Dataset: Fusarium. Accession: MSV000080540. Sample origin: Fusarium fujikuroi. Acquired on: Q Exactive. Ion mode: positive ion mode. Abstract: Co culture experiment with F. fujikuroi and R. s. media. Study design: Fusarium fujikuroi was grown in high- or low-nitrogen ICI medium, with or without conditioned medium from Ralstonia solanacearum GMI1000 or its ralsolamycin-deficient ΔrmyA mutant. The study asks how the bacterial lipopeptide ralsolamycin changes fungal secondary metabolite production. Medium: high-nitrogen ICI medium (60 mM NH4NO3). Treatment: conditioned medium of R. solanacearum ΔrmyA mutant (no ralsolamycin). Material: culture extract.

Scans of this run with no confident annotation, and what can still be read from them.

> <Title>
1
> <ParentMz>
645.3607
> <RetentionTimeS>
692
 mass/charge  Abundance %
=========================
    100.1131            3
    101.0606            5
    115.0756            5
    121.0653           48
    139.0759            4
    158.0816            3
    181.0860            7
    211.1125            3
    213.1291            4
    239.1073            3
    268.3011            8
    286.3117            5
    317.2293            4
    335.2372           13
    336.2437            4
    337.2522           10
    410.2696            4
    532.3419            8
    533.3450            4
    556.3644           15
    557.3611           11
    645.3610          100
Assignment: Low-mass fragments fit 101.0606 C5H9O2+, 100.1131 C6H14N+.

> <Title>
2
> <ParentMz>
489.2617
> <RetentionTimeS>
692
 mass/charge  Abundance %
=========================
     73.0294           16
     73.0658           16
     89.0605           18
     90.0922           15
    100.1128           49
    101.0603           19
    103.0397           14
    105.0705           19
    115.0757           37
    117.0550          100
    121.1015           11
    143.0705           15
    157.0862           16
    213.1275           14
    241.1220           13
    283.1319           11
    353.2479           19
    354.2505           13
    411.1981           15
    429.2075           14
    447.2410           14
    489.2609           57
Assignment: Low-mass fragments fit 121.1015 C9H13+, 117.0550 C5H9O3+, 105.0705 C8H9+, 103.0397 C4H7O3+, 100.1128 C6H14N+, 90.0922 C4H12NO+, 89.0605 C4H9O2+, 73.0658 C4H9O+, 73.0294 C3H5O2+. Ranked ion formulas (unconfirmed): C23H41N2O7S+ 0.12.

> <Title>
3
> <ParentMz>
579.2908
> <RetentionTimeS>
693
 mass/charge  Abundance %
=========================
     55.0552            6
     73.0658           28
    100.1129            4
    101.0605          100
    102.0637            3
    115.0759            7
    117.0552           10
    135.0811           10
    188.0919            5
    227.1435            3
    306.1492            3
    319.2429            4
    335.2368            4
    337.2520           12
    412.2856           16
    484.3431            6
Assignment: Low-mass fragments fit 117.0552 C5H9O3+, 101.0605 C5H9O2+, 73.0658 C4H9O+, 55.0552 C4H7+.

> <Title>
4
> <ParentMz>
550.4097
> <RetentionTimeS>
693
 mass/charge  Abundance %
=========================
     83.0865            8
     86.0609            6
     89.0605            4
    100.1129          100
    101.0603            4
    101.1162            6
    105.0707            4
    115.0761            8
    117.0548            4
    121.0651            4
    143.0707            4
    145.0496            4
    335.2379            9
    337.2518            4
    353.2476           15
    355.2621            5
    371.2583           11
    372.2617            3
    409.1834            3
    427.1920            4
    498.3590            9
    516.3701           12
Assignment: Low-mass fragments fit 100.1129 C6H14N+, 86.0609 C4H8NO+, 83.0865 C6H11+.

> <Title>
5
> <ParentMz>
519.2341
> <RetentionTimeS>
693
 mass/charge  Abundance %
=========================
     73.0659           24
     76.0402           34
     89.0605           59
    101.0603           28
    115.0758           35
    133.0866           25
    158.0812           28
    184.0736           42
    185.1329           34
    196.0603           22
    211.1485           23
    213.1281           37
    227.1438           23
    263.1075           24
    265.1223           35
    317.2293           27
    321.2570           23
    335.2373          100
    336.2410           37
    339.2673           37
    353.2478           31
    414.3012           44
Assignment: Low-mass fragments fit 89.0605 C4H9O2+, 76.0402 C2H6NO2+, 73.0659 C4H9O+.

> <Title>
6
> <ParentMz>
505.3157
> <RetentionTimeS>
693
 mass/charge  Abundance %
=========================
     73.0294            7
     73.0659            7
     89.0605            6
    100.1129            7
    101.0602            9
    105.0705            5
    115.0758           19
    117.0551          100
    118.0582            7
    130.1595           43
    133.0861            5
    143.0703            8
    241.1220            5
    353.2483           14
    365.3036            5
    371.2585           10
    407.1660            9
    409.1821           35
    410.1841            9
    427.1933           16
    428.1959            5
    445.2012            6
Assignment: Tentative composition C29H45O7+. Confidence 0.54.
Ranked candidates for C29H44O7 [M+H]+: COC(=O)CCC(C)C1CCC2C3C(OC(C)=O)CC4CC(=O)CCC4(C)C3CC(OC(C)=O)C12C 0.20; COC(=O)CCC(C)C1CCC2C3C(=O)CC4CC(OC(C)=O)CCC4(C)C3CC(OC(C)=O)C12C 0.06; something else 0.74
Peak assignments: 73.0294 C3H5O2+; 73.0659 C4H9O+; 101.0602 C5H9O2+; 105.0705 C8H9+; 115.0758 C6H11O2+; 117.0551 C5H9O3+; 241.1220 C16H17O2+; 353.2483 C24H33O2+ loss of C5H12O5; 371.2585 C24H35O3+ loss of C5H10O4

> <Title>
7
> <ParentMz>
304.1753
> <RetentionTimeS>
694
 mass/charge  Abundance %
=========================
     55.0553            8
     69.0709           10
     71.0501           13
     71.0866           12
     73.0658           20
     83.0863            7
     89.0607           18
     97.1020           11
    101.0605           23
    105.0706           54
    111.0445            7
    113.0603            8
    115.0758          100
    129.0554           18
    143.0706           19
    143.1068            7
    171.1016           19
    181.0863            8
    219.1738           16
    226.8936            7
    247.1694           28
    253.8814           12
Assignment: Likely formula C14H22O6 ([M+NH4]+, ion C14H26NO6+). Confidence 0.76.
Peak assignments: 55.0553 C4H7+; 69.0709 C5H9+; 71.0501 C4H7O+; 71.0866 C5H11+; 73.0658 C4H9O+; 83.0863 C6H11+; 89.0607 C4H9O2+; 97.1020 C7H13+; 101.0605 C5H9O2+; 105.0706 C8H9+ loss of C6H17NO6; 111.0445 C6H7O2+ loss of C8H19NO4; 113.0603 C6H9O2+ loss of C8H17NO4; 115.0758 C6H11O2+ loss of C8H15NO4; 129.0554 C6H9O3+ loss of C8H17NO3; 143.1068 C8H15O2+ loss of C6H11NO4; 171.1016 C9H15O3+ loss of C5H11NO3

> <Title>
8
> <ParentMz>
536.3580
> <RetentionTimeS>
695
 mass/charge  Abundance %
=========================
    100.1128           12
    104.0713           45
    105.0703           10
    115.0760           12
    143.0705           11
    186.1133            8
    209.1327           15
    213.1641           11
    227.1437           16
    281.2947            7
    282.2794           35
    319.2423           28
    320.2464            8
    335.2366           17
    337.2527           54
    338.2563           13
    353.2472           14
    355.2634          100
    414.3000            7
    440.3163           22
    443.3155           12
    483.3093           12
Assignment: Likely formula C30H49NO7 ([M+H]+, ion C30H50NO7+). Confidence 0.81.
Peak assignments: 100.1128 C6H14N+; 104.0713 C4H10NO2+; 105.0703 C8H9+; 115.0760 C6H11O2+; 186.1133 C9H16NO3+; 209.1327 C16H17+; 213.1641 C16H21+; 227.1437 C16H19O+; 282.2794 C18H36NO+; 355.2634 C24H35O2+ loss of C6H15NO5; 414.3000 C26H40NO3+ loss of C4H10O4; 440.3163 C28H42NO3+ loss of C2H8O4; 443.3155 C28H43O4+ loss of C2H7NO3; 483.3093 C30H43O5+ loss of 2 H2O + NH3

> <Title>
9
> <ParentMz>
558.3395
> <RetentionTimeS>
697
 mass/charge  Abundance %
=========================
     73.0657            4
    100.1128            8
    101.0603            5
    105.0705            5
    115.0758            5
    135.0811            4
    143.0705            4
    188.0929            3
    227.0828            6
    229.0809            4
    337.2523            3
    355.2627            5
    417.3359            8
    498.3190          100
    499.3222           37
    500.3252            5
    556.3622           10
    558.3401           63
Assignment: Likely formula C30H49NO7 ([M+Na]+, ion C30H49NNaO7+). Class: Steroids and steroid derivatives. This ion alone may not settle the call. Confidence 0.89.
Peak assignments: 100.1128 C6H14N+; 101.0603 C5H9O2+; 105.0705 C8H9+; 115.0758 C6H11O2+; 135.0811 C9H11O+; 355.2627 C22H36NaO2+; 498.3190 C28H45NNaO5+ loss of C2H4O2; 558.3401 precursor

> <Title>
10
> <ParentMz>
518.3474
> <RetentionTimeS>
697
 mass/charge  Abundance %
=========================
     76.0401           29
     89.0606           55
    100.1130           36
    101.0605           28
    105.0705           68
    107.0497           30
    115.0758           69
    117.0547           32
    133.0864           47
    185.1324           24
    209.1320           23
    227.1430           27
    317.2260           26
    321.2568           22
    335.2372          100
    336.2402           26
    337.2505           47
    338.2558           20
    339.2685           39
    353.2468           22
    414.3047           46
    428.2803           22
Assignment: Tentative composition C30H48NO6+. A better scan would help confirm this. Confidence 0.72.
Peak assignments: 76.0401 C2H6NO2+; 100.1130 C6H14N+; 101.0605 C5H9O2+; 105.0705 C8H9+; 107.0497 C7H7O+; 115.0758 C6H11O2+; 117.0547 C5H9O3+; 185.1324 C14H17+; 209.1320 C16H17+; 227.1430 C16H19O+; 321.2568 C24H33+ loss of C6H15NO6; 339.2685 C24H35O+ loss of C6H13NO5; 353.2468 C24H33O2+ loss of C6H15NO4; 414.3047 C26H40NO3+ loss of C4H8O3; 428.2803 C26H38NO4+ loss of C4H10O2

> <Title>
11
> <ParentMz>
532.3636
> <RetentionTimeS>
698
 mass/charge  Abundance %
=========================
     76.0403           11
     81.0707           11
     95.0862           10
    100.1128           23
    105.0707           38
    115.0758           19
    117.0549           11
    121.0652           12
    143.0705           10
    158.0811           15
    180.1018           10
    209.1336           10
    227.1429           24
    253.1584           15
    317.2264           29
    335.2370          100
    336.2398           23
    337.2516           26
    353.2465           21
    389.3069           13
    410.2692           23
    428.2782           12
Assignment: Tentative composition C31H50NO6+. Confidence 0.51.
Peak assignments: 76.0403 C2H6NO2+; 81.0707 C6H9+; 95.0862 C7H11+; 100.1128 C6H14N+; 105.0707 C8H9+; 115.0758 C6H11O2+; 117.0549 C5H9O3+; 121.0652 C8H9O+; 158.0811 C7H12NO3+; 180.1018 C10H14NO2+; 209.1336 C16H17+; 227.1429 C16H19O+; 253.1584 C18H21O+; 337.2516 C24H33O+ loss of C7H17NO5; 353.2465 C24H33O2+ loss of C7H17NO4; 389.3069 C25H41O3+ loss of C6H9NO3; 410.2692 C23H38O6+•

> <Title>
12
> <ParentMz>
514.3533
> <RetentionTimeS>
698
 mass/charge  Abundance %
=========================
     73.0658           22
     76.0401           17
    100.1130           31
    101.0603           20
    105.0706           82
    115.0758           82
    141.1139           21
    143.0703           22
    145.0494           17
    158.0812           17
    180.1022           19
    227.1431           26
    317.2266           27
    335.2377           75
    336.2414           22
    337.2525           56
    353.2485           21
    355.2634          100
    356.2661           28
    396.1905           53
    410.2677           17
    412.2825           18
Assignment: Low-mass fragments fit 105.0706 C8H9+, 100.1130 C6H14N+, 76.0401 C2H6NO2+, 73.0658 C4H9O+.

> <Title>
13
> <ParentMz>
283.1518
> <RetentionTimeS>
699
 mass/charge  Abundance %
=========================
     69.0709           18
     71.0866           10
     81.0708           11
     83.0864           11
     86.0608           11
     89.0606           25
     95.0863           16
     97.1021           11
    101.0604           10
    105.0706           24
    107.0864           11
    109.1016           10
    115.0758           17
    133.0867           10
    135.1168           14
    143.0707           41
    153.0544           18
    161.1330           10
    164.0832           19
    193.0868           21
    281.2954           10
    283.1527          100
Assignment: Low-mass fragments fit 133.0867 C6H13O3+, 109.1016 C8H13+, 107.0864 C8H11+, 105.0706 C8H9+, 101.0604 C5H9O2+, 97.1021 C7H13+, 95.0863 C7H11+, 89.0606 C4H9O2+, 86.0608 C4H8NO+, 83.0864 C6H11+, 81.0708 C6H9+, 71.0866 C5H11+, 69.0709 C5H9+.

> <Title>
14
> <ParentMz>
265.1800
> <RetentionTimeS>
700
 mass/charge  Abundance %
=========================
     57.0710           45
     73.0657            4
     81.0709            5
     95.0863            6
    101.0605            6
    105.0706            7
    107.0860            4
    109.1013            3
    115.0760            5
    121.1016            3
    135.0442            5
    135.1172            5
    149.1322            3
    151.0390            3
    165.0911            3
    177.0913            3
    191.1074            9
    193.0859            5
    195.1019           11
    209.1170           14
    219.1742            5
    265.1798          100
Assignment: Composition C16H25O3+; not identified further. A better scan would help confirm this. Confidence 0.97.
Peak assignments: 57.0710 C4H9+; 73.0657 C4H9O+ loss of C12H16O2; 81.0709 C6H9+ loss of C10H16O3; 95.0863 C7H11+ loss of C9H14O3; 101.0605 C5H9O2+ loss of C11H16O; 105.0706 C8H9+ loss of C8H16O3; 107.0860 C8H11+ loss of C8H14O3; 109.1013 C8H13+ loss of C8H12O3; 115.0760 C6H11O2+ loss of C10H14O; 121.1016 C9H13+ loss of C7H12O3; 135.0442 C8H7O2+ loss of C8H18O; 135.1172 C10H15+ loss of C6H10O3; 149.1322 C11H17+ loss of C5H8O3; 151.0390 C8H7O3+ loss of C8H18; 165.0911 C10H13O2+ loss of C6H12O; 177.0913 C11H13O2+ loss of C5H12O; 191.1074 C12H15O2+ loss of C4H10O; 193.0859 C11H13O3+ loss of C5H12; 195.1019 C11H15O3+ loss of C5H10; 209.1170 C12H17O3+ loss of C4H8; 219.1742 C15H23O+ loss of CH2O2; 265.1798 precursor

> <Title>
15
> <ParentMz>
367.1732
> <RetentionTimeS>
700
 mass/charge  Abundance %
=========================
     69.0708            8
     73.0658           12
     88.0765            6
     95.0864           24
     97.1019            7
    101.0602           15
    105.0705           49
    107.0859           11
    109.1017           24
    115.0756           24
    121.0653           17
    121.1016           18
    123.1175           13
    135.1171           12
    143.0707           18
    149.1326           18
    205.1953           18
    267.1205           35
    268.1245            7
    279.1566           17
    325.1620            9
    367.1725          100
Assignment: Likely formula C17H28O7 ([M+Na]+, ion C17H28NaO7+). This ion alone may not settle the call. Confidence 0.83.
Peak assignments: 69.0708 C5H9+; 73.0658 C4H9O+; 95.0864 C7H11+; 97.1019 C7H13+; 101.0602 C5H9O2+; 105.0705 C8H9+; 107.0859 C8H11+; 109.1017 C8H13+; 115.0756 C6H11O2+; 121.0653 C8H9O+; 121.1016 C9H13+; 123.1175 C9H15+; 135.1171 C10H15+; 149.1326 C11H17+; 205.1953 C15H25+ loss of C2H3NaO7; 267.1205 C12H20NaO5+ loss of C5H8O2; 279.1566 C14H24NaO4+ loss of C3H4O3; 325.1620 C15H26NaO6+ loss of C2H2O; 367.1725 precursor
